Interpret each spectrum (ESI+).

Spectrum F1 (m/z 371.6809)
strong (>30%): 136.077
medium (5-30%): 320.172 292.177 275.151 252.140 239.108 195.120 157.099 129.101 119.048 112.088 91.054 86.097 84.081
By mass alone: 86.097 C5H12N+, 84.081 C5H10N+. Eluted at 125 s.

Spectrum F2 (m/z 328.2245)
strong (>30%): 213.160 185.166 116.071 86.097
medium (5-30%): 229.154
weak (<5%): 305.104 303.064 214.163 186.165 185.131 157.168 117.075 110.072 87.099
Tentatively Leu-Val-Pro, CC(C)CC(N)C(=O)NC(C(=O)N1CCCC1C(=O)O)C(C)C or a related isomer (C16H29N3O4, [M+H]+). Class: Carboxylic acids and derivatives. Eluted at 124 s.
Peak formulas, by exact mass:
86.097: C5H12N+
116.071: C5H10NO2+
185.131: C14H17+
185.166: C10H21N2O+
213.160: C11H21N2O2+
229.154: C11H21N2O3+ (C5H9NO lost)
Possible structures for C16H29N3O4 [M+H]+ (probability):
0.10 Ile-Val-Pro, CCC(C)C(N)C(=O)NC(C(=O)N1CCCC1C(=O)O)C(C)C
0.08 Val-Ile-Pro, CCC(C)C(NC(=O)C(N)C(C)C)C(=O)N1CCCC1C(=O)O
0.06 Leu-Val-Pro, CC(C)CC(N)C(=O)NC(C(=O)N1CCCC1C(=O)O)C(C)C
0.04 Val-Leu-Pro, CC(C)CC(NC(=O)C(N)C(C)C)C(=O)N1CCCC1C(=O)O
0.72 something else

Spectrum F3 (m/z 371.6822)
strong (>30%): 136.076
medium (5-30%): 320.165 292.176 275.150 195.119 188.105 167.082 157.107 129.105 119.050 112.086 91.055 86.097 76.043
By mass alone: 91.055 C7H7+, 86.097 C5H12N+. Eluted at 126 s.

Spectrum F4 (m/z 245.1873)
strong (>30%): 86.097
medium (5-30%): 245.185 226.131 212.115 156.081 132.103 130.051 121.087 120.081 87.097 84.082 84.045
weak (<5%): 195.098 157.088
C12H25N2O3+; most likely C12H24N2O3 as [M+H]+. No structure assigned. Class: Carboxylic acids and derivatives. This scan alone may not settle the call. Eluted at 125 s.
Peak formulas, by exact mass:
84.045: C4H6NO+
86.097: C5H12N+
120.081: C8H10N+
130.051: C5H8NO3+
245.185: C12H25N2O3+ (precursor)

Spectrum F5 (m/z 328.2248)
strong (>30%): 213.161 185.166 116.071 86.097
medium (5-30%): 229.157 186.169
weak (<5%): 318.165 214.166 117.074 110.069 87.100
Tentatively Leu-Val-Pro, CC(C)CC(N)C(=O)NC(C(=O)N1CCCC1C(=O)O)C(C)C or a related isomer (C16H29N3O4, [M+H]+). Class: Carboxylic acids and derivatives. Eluted at 126 s.
Peak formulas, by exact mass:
86.097: C5H12N+
116.071: C5H10NO2+
185.166: C10H21N2O+
213.161: C11H21N2O2+
Possible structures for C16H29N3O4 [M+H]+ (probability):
0.10 Ile-Val-Pro, CCC(C)C(N)C(=O)NC(C(=O)N1CCCC1C(=O)O)C(C)C
0.08 Val-Ile-Pro, CCC(C)C(NC(=O)C(N)C(C)C)C(=O)N1CCCC1C(=O)O
0.06 Leu-Val-Pro, CC(C)CC(N)C(=O)NC(C(=O)N1CCCC1C(=O)O)C(C)C
0.04 Val-Leu-Pro, CC(C)CC(NC(=O)C(N)C(C)C)C(=O)N1CCCC1C(=O)O
0.72 something else

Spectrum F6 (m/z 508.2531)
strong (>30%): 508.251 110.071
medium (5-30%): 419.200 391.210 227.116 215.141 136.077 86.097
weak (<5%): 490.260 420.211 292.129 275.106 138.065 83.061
Best ion formula, uncertain: C22H34N7O7+. Eluted at 124 s.
Peak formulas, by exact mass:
83.061: C4H7N2+
86.097: C5H12N+
110.071: C5H8N3+
136.077: C8H10NO+
138.065: C6H8N3O+
292.129: C14H18N3O4+
391.210: C18H27N6O4+
419.200: C19H27N6O5+ (C3H7NO2 lost)
508.251: C22H34N7O7+ (precursor)

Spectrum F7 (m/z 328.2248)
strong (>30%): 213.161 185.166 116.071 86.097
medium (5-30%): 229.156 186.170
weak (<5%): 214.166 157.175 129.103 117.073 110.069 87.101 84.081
Tentatively Ile-Val-Pro, CCC(C)C(N)C(=O)NC(C(=O)N1CCCC1C(=O)O)C(C)C or a related isomer (C16H29N3O4, [M+H]+). Class: Carboxylic acids and derivatives. Eluted at 125 s.
Peak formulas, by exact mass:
86.097: C5H12N+
116.071: C5H10NO2+
185.166: C10H21N2O+
213.161: C11H21N2O2+
229.156: C11H21N2O3+ (C5H9NO lost)
Possible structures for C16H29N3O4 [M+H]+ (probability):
0.29 Val-Leu-Pro, CC(C)CC(NC(=O)C(N)C(C)C)C(=O)N1CCCC1C(=O)O
0.14 Val-Ile-Pro, CCC(C)C(NC(=O)C(N)C(C)C)C(=O)N1CCCC1C(=O)O
0.06 Ile-Val-Pro, CCC(C)C(N)C(=O)NC(C(=O)N1CCCC1C(=O)O)C(C)C
0.05 Leu-Val-Pro, CC(C)CC(N)C(=O)NC(C(=O)N1CCCC1C(=O)O)C(C)C
0.46 something else

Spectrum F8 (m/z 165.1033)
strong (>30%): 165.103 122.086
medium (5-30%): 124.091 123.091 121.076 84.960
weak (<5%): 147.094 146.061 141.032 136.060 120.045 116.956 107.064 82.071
Composition C9H13N2O+; not identified further. This scan alone may not settle the call. Eluted at 124 s.

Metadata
Source given for the study: Escherichia coli
Mass spectrometer: maXis 4G
Medium: tryptic soy broth
Extract: solid-phase extraction, methanol eluate
Material: culture supernatant
Dataset: AMG Bloom Attack
